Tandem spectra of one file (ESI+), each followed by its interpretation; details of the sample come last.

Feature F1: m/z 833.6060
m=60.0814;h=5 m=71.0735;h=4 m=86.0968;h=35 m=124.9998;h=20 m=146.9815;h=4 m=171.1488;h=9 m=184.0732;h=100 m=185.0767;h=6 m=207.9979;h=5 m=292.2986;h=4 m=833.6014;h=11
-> Fragments with one fitting formula: 86.0968 C5H12N+, 60.0814 C3H10N+. Elutes at 304 s.

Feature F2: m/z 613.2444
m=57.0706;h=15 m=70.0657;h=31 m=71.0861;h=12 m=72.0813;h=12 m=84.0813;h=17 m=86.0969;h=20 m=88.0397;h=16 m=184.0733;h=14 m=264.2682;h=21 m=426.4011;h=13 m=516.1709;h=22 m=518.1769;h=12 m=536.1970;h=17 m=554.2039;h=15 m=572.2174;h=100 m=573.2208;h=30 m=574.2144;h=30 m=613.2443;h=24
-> Fragments with one fitting formula: 86.0969 C5H12N+, 84.0813 C5H10N+, 70.0657 C4H8N+. Often a marker: 84.0813 (lysine or pipecolate immonium), 70.0657 (proline immonium); isomers are possible. Elutes at 344 s.

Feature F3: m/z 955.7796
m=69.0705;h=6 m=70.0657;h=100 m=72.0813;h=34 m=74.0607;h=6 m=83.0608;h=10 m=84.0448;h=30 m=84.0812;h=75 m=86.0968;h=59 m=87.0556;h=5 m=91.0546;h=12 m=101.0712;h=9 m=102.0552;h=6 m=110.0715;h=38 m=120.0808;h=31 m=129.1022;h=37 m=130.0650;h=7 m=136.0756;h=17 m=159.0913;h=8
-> Fragments with one fitting formula: 86.0968 C5H12N+, 84.0812 C5H10N+, 70.0657 C4H8N+. Often a marker: 84.0812 (lysine or pipecolate immonium), 70.0657 (proline immonium); isomers are possible. Elutes at 345 s.

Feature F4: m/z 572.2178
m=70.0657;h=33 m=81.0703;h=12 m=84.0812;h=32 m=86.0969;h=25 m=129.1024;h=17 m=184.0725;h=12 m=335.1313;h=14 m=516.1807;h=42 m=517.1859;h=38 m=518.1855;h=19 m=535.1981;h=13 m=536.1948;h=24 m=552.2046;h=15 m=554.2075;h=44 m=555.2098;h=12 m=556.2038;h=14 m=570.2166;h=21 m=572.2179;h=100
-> Precursor loses H2O to 554.2075. Fragments with one fitting formula: 86.0969 C5H12N+, 84.0812 C5H10N+, 70.0657 C4H8N+. Often a marker: 84.0812 (lysine or pipecolate immonium), 70.0657 (proline immonium); isomers are possible. Elutes at 346 s.

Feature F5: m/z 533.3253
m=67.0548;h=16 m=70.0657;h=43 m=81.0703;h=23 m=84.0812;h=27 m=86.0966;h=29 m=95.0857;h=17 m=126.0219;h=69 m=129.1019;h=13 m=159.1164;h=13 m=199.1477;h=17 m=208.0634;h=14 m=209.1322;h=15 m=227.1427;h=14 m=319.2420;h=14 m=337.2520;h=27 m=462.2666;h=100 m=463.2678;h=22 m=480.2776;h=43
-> Fragments: 480.2776 C26H42NO5S+, 462.2666 C26H40NO4S+, 126.0219 C2H8NO3S+. Tentatively taurohyocholic acid, CC(CCC(=O)NCCS(=O)(=O)O)C1CCC2C3C(O)C(O)C4CC(O)CCC4(C)C3CCC12C or a related isomer (C26H45NO7S, [M+NH4]+). Likely class: Steroids and steroid derivatives. Confidence 0.56. Elutes at 347 s.
Chance of each structure for C26H45NO7S [M+NH4]+: 0.13 CC(CCC(=O)NCCS(=O)(=O)O)C1CCC2C3(O)CCC4CC(O)CCC4(C)C3CC(O)C12C; 0.05 CC1CC(O)CC2CC(O)C3C(CC(O)C4(C)C(C(C)CCC(=O)NCCS(=O)(=O)O)CCC34)C12; 0.04 taurohyocholic acid, CC(CCC(=O)NCCS(=O)(=O)O)C1CCC2C3C(O)C(O)C4CC(O)CCC4(C)C3CCC12C; 0.03 CC(CCC(=O)NCCS(=O)(=O)O)C1CCC2(O)C3C(O)CC4CC(O)CCC4(C)C3CCC12C; 0.75 none of these

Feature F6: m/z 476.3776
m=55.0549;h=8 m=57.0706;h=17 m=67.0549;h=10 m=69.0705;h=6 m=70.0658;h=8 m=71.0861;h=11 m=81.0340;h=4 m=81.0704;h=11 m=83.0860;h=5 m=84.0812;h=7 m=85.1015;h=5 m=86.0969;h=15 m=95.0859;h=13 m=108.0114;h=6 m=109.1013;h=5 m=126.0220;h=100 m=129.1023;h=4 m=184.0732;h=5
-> Fragment formulas: 126.0220 C2H8NO3S+, 95.0859 C7H11+, 86.0969 C5H12N+, 81.0704 C6H9+, 71.0861 C5H11+, 57.0706 C4H9+. Tentatively N-tetracosanoyl-taurine, CCCCCCCCCCCCCCCCCCCCCCCC(=O)NCCS(=O)(=O)O or a related isomer (C26H53NO4S, [M+H]+). Likely class: Fatty Acyls. Confidence 0.52. Elutes at 348 s.
Chance of each structure for C26H53NO4S [M+H]+: 0.33 N-tetracosanoyl-taurine, CCCCCCCCCCCCCCCCCCCCCCCC(=O)NCCS(=O)(=O)O; 0.67 none of these

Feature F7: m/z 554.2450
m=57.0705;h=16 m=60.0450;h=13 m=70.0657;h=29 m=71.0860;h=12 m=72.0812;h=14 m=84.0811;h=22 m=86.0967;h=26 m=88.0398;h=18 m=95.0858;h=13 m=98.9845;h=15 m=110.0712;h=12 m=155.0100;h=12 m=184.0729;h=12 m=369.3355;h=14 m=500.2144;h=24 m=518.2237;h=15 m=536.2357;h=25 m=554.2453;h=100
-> Precursor loses H2O to 536.2357, 3 H2O to 500.2144. Fragments with one fitting formula: 86.0967 C5H12N+, 84.0811 C5H10N+, 70.0657 C4H8N+. Often a marker: 84.0811 (lysine or pipecolate immonium), 70.0657 (proline immonium); isomers are possible. Elutes at 348 s.

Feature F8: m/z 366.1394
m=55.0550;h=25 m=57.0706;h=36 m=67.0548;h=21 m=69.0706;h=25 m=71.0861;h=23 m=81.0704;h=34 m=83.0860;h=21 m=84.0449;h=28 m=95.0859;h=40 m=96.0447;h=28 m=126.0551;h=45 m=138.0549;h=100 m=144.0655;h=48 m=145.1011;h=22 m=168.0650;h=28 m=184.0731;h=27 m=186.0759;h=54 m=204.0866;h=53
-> Fragment formulas: 204.0866 C8H14NO5+, 186.0759 C8H12NO4+, 144.0655 C6H10NO3+, 138.0549 C7H8NO2+, 126.0551 C6H8NO2+, 95.0859 C7H11+. Likely Gal.beta.1-4GlcNAc, CC(=O)NC1C(O)OC(CO)C(OC2OC(CO)C(O)C(O)C2O)C1O or a close isomer (C14H25NO11, [M+H-H2O]+). Likely class: Organooxygen compounds. Confidence 0.86. Elutes at 349 s.
Chance of each structure: 0.17 Glycan Lacto-N-biose, CC(=O)NC1C(O)OC(CO)C(O)C1OC1OC(CO)C(O)C(O)C1O as [M+H-H2O]+; 0.08 Gal.beta.1-4GlcNAc, CC(=O)NC1C(O)OC(CO)C(OC2OC(CO)C(O)C(O)C2O)C1O as [M+H-H2O]+; 0.04 GlcNAcbeta1-3Galbeta, CC(=O)NC1C(OC2C(O)C(O)OC(CO)C2O)OC(CO)C(O)C1O as [M+H-H2O]+; 0.04 CC(=O)NC1C2OCC(O2)C(OC2OC(CO)C(O)C(O)C2O)C1O as [M+H]+; 0.67 none of these

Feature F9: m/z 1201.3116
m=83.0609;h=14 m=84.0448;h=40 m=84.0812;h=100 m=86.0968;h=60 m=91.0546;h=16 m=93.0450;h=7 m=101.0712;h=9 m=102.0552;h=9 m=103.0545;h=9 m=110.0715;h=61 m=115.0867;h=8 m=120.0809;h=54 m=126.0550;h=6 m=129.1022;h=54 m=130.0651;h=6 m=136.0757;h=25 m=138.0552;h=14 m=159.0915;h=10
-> Fragments with one fitting formula: 110.0715 C5H8N3+, 86.0968 C5H12N+, 84.0812 C5H10N+. Often a marker: 110.0715 (histidine immonium), 84.0812 (lysine or pipecolate immonium); isomers are possible. Elutes at 350 s.

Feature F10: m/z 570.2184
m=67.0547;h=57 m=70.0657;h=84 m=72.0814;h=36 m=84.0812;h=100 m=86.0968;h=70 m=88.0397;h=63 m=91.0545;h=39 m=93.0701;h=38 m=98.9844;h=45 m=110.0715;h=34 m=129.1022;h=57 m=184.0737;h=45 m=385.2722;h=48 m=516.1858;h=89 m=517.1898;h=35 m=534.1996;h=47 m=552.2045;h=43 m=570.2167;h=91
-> Precursor loses 2 H2O to 534.1996. Fragments with one fitting formula: 86.0968 C5H12N+, 84.0812 C5H10N+, 70.0657 C4H8N+. Often a marker: 84.0812 (lysine or pipecolate immonium), 70.0657 (proline immonium); isomers are possible. Elutes at 351 s.

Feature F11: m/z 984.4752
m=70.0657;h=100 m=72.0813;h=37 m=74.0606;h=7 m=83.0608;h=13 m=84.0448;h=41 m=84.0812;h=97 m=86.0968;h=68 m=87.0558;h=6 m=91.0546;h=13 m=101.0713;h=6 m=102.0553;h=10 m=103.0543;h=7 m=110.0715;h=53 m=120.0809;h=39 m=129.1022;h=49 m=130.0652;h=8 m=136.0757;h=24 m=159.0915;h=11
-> Fragments with one fitting formula: 86.0968 C5H12N+, 84.0812 C5H10N+, 70.0657 C4H8N+. Often a marker: 86.0968 (leucine or isoleucine immonium), 84.0812 (lysine or pipecolate immonium), 70.0657 (proline immonium); isomers are possible. Elutes at 351 s.

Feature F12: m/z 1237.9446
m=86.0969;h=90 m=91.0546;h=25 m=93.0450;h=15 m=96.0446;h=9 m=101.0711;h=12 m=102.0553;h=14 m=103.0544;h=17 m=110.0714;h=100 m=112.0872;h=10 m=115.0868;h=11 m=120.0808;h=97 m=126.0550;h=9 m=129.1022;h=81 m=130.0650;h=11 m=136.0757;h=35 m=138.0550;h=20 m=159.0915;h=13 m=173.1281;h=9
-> Fragments with one fitting formula: 120.0808 C8H10N+, 110.0714 C5H8N3+, 86.0969 C5H12N+. Often a marker: 120.0808 (phenylalanine immonium), 110.0714 (histidine immonium); isomers are possible. Elutes at 353 s.

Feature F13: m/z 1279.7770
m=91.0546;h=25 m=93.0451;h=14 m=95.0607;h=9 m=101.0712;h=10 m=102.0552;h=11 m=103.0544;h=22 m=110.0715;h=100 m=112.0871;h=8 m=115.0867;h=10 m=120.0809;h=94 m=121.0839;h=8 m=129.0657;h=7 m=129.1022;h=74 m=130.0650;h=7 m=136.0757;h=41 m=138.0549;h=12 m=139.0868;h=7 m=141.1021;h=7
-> Fragments with one fitting formula: 120.0809 C8H10N+, 110.0715 C5H8N3+, 91.0546 C7H7+. Often a marker: 120.0809 (phenylalanine immonium), 110.0715 (histidine immonium), 91.0546 (benzyl or tropylium); isomers are possible. Elutes at 355 s.

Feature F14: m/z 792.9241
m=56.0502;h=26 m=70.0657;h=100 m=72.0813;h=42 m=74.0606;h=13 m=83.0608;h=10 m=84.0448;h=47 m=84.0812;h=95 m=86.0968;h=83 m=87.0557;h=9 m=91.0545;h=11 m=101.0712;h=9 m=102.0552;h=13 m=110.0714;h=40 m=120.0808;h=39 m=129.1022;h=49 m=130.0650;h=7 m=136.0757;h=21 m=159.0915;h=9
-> Fragments with one fitting formula: 86.0968 C5H12N+, 84.0812 C5H10N+, 70.0657 C4H8N+. Often a marker: 84.0812 (lysine or pipecolate immonium), 70.0657 (proline immonium); isomers are possible. Elutes at 355 s.

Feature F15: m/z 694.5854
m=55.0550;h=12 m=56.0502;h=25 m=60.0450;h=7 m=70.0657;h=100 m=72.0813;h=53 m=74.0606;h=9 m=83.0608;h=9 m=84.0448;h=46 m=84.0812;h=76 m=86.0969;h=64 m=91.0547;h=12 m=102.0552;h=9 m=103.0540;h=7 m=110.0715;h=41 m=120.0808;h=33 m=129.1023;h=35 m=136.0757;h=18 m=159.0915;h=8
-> Candidate ion formulas, none certain: C37H81N3O6P+ (100% of fragment height). Fragments with one fitting formula: 86.0969 C5H12N+, 84.0812 C5H10N+, 70.0657 C4H8N+. Often a marker: 86.0969 (leucine or isoleucine immonium), 84.0812 (lysine or pipecolate immonium), 70.0657 (proline immonium); isomers are possible. Elutes at 357 s.

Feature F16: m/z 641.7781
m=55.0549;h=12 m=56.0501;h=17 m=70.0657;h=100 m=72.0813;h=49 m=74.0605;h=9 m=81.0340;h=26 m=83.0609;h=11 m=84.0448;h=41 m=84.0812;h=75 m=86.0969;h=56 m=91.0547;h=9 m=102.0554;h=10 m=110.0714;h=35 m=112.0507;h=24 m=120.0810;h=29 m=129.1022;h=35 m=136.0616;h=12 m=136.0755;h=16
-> Fragments with one fitting formula: 86.0969 C5H12N+, 84.0812 C5H10N+, 70.0657 C4H8N+. Often a marker: 86.0969 (leucine or isoleucine immonium), 84.0812 (lysine or pipecolate immonium), 70.0657 (proline immonium); isomers are possible. Elutes at 357 s.

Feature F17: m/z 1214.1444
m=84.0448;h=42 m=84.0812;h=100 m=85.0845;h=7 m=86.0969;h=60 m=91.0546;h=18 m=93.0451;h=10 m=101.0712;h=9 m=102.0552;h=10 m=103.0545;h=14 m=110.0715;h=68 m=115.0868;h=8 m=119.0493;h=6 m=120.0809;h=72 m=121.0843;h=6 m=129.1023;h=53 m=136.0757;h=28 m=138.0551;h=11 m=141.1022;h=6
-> Fragments with one fitting formula: 120.0809 C8H10N+, 110.0715 C5H8N3+, 84.0812 C5H10N+. Often a marker: 120.0809 (phenylalanine immonium), 110.0715 (histidine immonium), 84.0812 (lysine or pipecolate immonium); isomers are possible. Elutes at 357 s.

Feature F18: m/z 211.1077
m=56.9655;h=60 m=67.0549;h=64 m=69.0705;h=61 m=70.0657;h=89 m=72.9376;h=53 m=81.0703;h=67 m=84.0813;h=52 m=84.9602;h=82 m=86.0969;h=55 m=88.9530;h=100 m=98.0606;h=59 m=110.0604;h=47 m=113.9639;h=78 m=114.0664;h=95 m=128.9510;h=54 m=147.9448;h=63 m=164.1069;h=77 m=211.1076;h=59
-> Tentative composition C10H15N2O3+. This ion alone may not settle the call. Confidence 0.74. Elutes at 359 s.

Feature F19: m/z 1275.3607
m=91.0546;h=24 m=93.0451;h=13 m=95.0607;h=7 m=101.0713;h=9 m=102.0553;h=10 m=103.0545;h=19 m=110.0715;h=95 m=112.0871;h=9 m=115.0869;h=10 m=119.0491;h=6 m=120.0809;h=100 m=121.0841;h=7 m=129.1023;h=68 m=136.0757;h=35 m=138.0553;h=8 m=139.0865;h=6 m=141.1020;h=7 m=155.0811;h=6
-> Fragments with one fitting formula: 120.0809 C8H10N+, 110.0715 C5H8N3+, 91.0546 C7H7+. Often a marker: 120.0809 (phenylalanine immonium), 110.0715 (histidine immonium), 91.0546 (benzyl or tropylium); isomers are possible. Elutes at 359 s.

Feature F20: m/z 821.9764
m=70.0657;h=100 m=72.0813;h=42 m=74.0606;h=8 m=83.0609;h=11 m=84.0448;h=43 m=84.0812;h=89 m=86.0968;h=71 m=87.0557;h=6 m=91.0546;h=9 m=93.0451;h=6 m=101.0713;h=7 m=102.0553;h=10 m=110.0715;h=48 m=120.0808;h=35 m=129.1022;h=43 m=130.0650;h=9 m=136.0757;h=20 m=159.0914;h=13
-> Fragments with one fitting formula: 86.0968 C5H12N+, 84.0812 C5H10N+, 70.0657 C4H8N+. Often a marker: 86.0968 (leucine or isoleucine immonium), 84.0812 (lysine or pipecolate immonium), 70.0657 (proline immonium); isomers are possible. Elutes at 360 s.

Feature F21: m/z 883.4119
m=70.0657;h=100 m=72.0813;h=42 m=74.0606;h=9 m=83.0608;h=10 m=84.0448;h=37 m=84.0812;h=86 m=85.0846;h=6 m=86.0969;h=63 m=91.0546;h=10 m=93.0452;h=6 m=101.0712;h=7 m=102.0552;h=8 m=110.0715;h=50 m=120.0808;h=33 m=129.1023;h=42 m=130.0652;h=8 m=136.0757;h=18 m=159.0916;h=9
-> Fragments with one fitting formula: 86.0969 C5H12N+, 84.0812 C5H10N+, 70.0657 C4H8N+. Often a marker: 86.0969 (leucine or isoleucine immonium), 84.0812 (lysine or pipecolate immonium), 70.0657 (proline immonium); isomers are possible. Elutes at 360 s.

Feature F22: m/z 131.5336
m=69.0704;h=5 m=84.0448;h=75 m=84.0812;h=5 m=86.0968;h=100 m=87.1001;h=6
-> No confident match or formula. Elutes at 360 s.

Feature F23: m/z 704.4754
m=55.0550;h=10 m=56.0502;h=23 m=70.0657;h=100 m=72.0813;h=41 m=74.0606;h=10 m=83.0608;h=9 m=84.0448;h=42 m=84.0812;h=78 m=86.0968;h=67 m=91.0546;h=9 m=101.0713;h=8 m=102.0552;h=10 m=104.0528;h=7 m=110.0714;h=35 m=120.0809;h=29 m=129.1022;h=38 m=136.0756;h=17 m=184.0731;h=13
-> Fragments with one fitting formula: 86.0968 C5H12N+, 84.0812 C5H10N+, 70.0657 C4H8N+. Often a marker: 84.0812 (lysine or pipecolate immonium), 70.0657 (proline immonium); isomers are possible. Elutes at 361 s.

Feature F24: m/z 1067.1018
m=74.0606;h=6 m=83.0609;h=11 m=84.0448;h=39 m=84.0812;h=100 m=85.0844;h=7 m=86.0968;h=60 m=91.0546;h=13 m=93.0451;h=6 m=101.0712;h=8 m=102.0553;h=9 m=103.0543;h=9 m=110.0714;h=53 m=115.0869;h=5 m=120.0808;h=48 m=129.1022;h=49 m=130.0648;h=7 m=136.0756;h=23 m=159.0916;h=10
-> Fragments with one fitting formula: 110.0714 C5H8N3+, 86.0968 C5H12N+, 84.0812 C5H10N+. Often a marker: 110.0714 (histidine immonium), 86.0968 (leucine or isoleucine immonium), 84.0812 (lysine or pipecolate immonium); isomers are possible. Elutes at 361 s.

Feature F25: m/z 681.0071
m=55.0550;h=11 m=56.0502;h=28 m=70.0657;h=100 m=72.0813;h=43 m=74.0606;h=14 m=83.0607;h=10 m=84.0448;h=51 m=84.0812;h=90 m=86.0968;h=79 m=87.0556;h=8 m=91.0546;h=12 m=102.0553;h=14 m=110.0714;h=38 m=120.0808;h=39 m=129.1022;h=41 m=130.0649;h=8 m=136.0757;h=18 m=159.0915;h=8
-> Fragments with one fitting formula: 86.0968 C5H12N+, 84.0812 C5H10N+, 70.0657 C4H8N+. Often a marker: 86.0968 (leucine or isoleucine immonium), 84.0812 (lysine or pipecolate immonium), 70.0657 (proline immonium); isomers are possible. Elutes at 362 s.

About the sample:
Organism or sample type: Mus musculus
Mass spectrometer: Q Exactive Plus
Preparation in this study: Tissue homogenised in water, extracted with 50% methanol then 3:1 dichloromethane:methanol, pooled; Kinetex C8 UHPLC, Q Exactive Plus, positive mode data-dependent MS/MS.
Treatment: infected, vehicle (water)
Material: oesophagus
Time: 17 days after infection
Method: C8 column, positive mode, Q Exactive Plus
Strain: C3H/HeJ
Health: acute Chagas disease
Study: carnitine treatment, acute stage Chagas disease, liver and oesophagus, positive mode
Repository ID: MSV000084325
